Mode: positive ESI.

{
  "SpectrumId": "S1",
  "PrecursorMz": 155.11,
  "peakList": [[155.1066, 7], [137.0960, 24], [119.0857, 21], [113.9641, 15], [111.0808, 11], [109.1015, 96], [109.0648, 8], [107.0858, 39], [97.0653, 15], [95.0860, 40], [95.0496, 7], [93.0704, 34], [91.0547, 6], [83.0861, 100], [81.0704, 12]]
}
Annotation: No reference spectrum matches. Formula: undetermined. It comes off at 353 s.

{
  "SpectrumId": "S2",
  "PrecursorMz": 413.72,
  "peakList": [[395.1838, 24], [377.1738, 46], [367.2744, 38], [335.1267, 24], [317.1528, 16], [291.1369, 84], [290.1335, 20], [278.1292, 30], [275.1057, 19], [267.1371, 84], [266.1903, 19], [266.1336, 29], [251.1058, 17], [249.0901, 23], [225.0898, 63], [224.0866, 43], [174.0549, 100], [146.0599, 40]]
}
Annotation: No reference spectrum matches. Formula: undetermined. It comes off at 353 s.

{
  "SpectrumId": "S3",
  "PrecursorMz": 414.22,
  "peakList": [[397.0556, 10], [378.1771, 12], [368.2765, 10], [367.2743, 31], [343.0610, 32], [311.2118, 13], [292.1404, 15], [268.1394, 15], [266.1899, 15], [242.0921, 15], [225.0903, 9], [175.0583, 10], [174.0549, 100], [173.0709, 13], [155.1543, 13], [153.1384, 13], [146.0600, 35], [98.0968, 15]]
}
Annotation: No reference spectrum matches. Formula: undetermined. By mass alone: 155.1543 C9H19N2+, 153.1384 C9H17N2+, 98.0968 C6H12N+. It comes off at 353 s.

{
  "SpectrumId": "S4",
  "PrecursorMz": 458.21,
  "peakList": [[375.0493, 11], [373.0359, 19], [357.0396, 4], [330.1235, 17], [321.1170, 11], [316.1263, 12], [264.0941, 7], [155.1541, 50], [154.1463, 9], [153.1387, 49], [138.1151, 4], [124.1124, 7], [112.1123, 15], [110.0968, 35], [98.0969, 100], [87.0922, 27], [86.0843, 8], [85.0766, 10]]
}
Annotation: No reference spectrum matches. Formula: undetermined. By mass alone: 155.1541 C9H19N2+, 153.1387 C9H17N2+, 124.1124 C8H14N+, 112.1123 C7H14N+, 110.0968 C7H12N+, 98.0969 C6H12N+, 87.0922 C4H11N2+, 85.0766 C4H9N2+. It comes off at 354 s.

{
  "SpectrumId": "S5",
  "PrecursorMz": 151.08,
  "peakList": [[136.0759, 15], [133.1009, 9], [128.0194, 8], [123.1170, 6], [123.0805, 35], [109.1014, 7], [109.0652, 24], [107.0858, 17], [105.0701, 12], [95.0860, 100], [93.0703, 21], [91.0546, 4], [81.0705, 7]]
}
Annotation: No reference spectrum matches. Formula: undetermined. It comes off at 354 s.

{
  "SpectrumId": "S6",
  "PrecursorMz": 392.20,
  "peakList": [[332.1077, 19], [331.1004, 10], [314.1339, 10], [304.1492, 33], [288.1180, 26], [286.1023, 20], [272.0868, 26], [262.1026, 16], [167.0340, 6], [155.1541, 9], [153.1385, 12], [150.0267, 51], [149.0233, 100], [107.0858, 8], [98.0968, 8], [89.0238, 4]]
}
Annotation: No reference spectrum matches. Formula: undetermined. By mass alone: 155.1541 C9H19N2+, 153.1385 C9H17N2+, 107.0858 C8H11+, 98.0968 C6H12N+. It comes off at 354 s.

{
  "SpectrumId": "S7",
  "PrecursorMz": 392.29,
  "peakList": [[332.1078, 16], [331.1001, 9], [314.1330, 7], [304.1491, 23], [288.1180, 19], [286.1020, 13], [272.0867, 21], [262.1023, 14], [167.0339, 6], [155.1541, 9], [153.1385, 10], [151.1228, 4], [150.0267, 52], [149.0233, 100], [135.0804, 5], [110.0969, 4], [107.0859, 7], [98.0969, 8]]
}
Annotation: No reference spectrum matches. Formula: undetermined. By mass alone: 155.1541 C9H19N2+, 153.1385 C9H17N2+, 107.0859 C8H11+, 98.0969 C6H12N+. It comes off at 355 s.

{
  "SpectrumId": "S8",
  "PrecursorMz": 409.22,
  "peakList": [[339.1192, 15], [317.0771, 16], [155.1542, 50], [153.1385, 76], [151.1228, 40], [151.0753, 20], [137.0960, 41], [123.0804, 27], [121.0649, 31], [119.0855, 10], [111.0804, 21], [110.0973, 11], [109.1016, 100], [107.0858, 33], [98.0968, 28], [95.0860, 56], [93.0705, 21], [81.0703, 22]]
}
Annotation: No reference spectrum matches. Formula: undetermined. By mass alone: 155.1542 C9H19N2+, 153.1385 C9H17N2+, 151.1228 C9H15N2+, 119.0855 C9H11+, 110.0973 C7H12N+, 109.1016 C8H13+, 107.0858 C8H11+, 98.0968 C6H12N+, 95.0860 C7H11+, 93.0705 C7H9+, 81.0703 C6H9+. It comes off at 355 s.

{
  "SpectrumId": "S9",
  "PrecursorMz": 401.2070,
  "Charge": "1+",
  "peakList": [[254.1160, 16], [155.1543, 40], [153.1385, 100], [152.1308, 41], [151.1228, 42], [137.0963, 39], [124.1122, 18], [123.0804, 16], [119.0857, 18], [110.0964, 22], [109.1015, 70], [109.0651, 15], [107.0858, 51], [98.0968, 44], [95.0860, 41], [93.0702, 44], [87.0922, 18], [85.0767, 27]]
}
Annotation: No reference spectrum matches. Formula: undetermined. By mass alone: 155.1543 C9H19N2+, 153.1385 C9H17N2+, 151.1228 C9H15N2+, 124.1122 C8H14N+, 119.0857 C9H11+, 110.0964 C7H12N+, 109.1015 C8H13+, 109.0651 C7H9O+, 107.0858 C8H11+, 98.0968 C6H12N+, 95.0860 C7H11+, 93.0702 C7H9+, 87.0922 C4H11N2+, 85.0767 C4H9N2+. It comes off at 355 s.

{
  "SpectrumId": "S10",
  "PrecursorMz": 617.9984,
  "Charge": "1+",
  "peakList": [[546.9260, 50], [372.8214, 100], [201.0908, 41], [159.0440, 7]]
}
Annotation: Reads as inorganic or metal-containing ion. (p = 0.80). It comes off at 356 s.

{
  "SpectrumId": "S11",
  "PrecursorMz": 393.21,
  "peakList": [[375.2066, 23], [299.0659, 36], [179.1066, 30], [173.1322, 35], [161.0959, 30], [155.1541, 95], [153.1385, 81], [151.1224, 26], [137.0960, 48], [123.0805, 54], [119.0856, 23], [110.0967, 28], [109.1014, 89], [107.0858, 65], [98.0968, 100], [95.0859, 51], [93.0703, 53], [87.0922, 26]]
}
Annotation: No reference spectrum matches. Formula: undetermined. By mass alone: 173.1322 C13H17+, 155.1541 C9H19N2+, 153.1385 C9H17N2+, 151.1224 C9H15N2+, 119.0856 C9H11+, 110.0967 C7H12N+, 109.1014 C8H13+, 107.0858 C8H11+, 98.0968 C6H12N+, 95.0859 C7H11+, 93.0703 C7H9+, 87.0922 C4H11N2+. It comes off at 356 s.

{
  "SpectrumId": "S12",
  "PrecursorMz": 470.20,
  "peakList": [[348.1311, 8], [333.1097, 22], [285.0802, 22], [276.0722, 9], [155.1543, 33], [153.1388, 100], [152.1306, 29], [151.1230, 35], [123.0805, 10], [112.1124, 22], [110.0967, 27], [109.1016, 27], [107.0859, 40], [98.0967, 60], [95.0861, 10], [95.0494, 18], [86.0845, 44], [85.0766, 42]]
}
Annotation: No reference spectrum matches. Formula: undetermined. By mass alone: 155.1543 C9H19N2+, 153.1388 C9H17N2+, 151.1230 C9H15N2+, 112.1124 C7H14N+, 110.0967 C7H12N+, 109.1016 C8H13+, 107.0859 C8H11+, 98.0967 C6H12N+, 95.0861 C7H11+, 95.0494 C6H7O+, 85.0766 C4H9N2+. It comes off at 359 s.

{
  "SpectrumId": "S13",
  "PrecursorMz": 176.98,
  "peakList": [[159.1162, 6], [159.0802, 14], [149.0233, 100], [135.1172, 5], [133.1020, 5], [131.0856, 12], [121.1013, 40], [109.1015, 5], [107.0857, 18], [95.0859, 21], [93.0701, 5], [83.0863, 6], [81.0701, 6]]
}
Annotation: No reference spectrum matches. Formula: undetermined. It comes off at 361 s.

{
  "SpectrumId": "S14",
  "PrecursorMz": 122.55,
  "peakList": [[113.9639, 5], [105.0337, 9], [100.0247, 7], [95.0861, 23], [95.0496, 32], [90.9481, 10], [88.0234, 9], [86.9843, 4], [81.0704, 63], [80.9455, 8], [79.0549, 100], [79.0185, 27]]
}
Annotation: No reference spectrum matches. Formula: undetermined. It comes off at 362 s.

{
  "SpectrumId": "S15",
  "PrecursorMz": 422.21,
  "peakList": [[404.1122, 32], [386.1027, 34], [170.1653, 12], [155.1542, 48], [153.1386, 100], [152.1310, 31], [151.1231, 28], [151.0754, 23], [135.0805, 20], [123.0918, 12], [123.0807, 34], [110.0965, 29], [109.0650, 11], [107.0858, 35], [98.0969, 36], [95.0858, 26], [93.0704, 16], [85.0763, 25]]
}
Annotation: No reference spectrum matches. Formula: undetermined. By mass alone: 155.1542 C9H19N2+, 153.1386 C9H17N2+, 151.1231 C9H15N2+, 123.0918 C7H11N2+, 123.0807 C8H11O+, 110.0965 C7H12N+, 107.0858 C8H11+, 98.0969 C6H12N+, 95.0858 C7H11+, 93.0704 C7H9+, 85.0763 C4H9N2+. It comes off at 363 s.

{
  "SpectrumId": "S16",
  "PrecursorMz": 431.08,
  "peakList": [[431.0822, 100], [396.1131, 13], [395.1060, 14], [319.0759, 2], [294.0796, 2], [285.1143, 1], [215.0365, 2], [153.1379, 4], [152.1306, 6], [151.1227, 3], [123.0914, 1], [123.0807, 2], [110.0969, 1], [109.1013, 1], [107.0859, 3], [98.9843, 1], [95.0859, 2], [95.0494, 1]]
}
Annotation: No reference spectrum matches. Formula: undetermined. By mass alone: 153.1379 C9H17N2+, 151.1227 C9H15N2+, 123.0914 C7H11N2+, 123.0807 C8H11O+, 110.0969 C7H12N+, 109.1013 C8H13+, 107.0859 C8H11+, 95.0859 C7H11+, 95.0494 C6H7O+. It comes off at 363 s.

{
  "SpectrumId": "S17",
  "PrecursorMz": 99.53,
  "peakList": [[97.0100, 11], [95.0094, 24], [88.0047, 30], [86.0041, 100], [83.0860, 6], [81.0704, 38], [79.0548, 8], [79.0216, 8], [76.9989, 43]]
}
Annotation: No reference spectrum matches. Formula: undetermined. It comes off at 363 s.

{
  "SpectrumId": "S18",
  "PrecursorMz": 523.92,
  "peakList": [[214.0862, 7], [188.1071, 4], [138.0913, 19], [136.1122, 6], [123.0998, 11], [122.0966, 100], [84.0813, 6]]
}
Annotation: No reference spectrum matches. Formula: undetermined. By mass alone: 136.1122 C9H14N+, 122.0966 C8H12N+, 84.0813 C5H10N+. It comes off at 364 s.

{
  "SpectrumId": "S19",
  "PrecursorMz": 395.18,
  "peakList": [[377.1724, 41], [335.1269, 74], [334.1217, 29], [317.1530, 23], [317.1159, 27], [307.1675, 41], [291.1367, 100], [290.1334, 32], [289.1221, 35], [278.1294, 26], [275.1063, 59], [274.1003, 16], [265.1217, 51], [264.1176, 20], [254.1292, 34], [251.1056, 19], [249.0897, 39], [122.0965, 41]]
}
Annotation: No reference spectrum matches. Formula: undetermined. By mass alone: 122.0965 C8H12N+. It comes off at 364 s.

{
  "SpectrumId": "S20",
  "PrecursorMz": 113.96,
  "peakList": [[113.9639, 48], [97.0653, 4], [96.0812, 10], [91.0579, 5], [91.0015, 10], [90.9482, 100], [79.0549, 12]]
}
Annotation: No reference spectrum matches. Formula: undetermined. It comes off at 365 s.

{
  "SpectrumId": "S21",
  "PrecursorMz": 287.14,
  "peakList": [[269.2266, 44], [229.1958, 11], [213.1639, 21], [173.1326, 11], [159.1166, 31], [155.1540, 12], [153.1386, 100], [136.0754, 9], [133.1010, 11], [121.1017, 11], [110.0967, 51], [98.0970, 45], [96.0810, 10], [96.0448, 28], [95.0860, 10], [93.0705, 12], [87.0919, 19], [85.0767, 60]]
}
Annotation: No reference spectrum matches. Formula: undetermined. By mass alone: 173.1326 C13H17+, 159.1166 C12H15+, 133.1010 C10H13+, 121.1017 C9H13+, 110.0967 C7H12N+, 98.0970 C6H12N+, 96.0810 C6H10N+, 96.0448 C5H6NO+, 95.0860 C7H11+, 93.0705 C7H9+, 87.0919 C4H11N2+, 85.0767 C4H9N2+. It comes off at 365 s.

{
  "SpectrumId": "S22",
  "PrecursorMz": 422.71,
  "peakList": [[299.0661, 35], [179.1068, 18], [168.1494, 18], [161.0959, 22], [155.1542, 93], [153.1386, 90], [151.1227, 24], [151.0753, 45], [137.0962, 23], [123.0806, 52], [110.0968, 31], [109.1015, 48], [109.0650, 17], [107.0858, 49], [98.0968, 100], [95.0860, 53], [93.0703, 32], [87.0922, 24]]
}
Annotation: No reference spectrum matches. Formula: undetermined. By mass alone: 155.1542 C9H19N2+, 153.1386 C9H17N2+, 151.1227 C9H15N2+, 110.0968 C7H12N+, 109.1015 C8H13+, 109.0650 C7H9O+, 107.0858 C8H11+, 98.0968 C6H12N+, 95.0860 C7H11+, 93.0703 C7H9+, 87.0922 C4H11N2+. It comes off at 365 s.

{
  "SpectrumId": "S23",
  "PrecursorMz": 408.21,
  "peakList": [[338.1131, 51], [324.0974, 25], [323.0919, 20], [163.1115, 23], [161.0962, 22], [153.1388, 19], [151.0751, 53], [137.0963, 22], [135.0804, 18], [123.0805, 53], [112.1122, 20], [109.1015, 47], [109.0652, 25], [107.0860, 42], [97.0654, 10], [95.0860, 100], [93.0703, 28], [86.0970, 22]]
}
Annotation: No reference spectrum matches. Formula: undetermined. By mass alone: 153.1388 C9H17N2+, 137.0963 C9H13O+, 112.1122 C7H14N+, 109.1015 C8H13+, 109.0652 C7H9O+, 107.0860 C8H11+, 97.0654 C6H9O+, 95.0860 C7H11+, 93.0703 C7H9+, 86.0970 C5H12N+. It comes off at 366 s.

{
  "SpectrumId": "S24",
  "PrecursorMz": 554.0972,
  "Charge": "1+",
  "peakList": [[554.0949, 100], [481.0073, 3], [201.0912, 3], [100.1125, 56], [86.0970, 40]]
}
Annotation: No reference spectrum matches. Formula: undetermined. By mass alone: 100.1125 C6H14N+, 86.0970 C5H12N+. It comes off at 367 s.

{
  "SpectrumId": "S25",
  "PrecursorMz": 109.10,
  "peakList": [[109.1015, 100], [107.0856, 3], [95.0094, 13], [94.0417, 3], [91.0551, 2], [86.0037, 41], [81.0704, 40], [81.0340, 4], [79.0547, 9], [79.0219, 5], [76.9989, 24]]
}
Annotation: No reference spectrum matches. Formula: undetermined. By mass alone: 107.0856 C8H11+, 81.0704 C6H9+, 79.0547 C6H7+. It comes off at 367 s.

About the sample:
Acquired on: Q Exactive
Run type: standard
Material: mixture of 137 standard compounds
Method: Q Exactive
Dose: 10 uM
Title: 137 Standarts QE No Background
Tags: Calibration Curve, 137 Standards
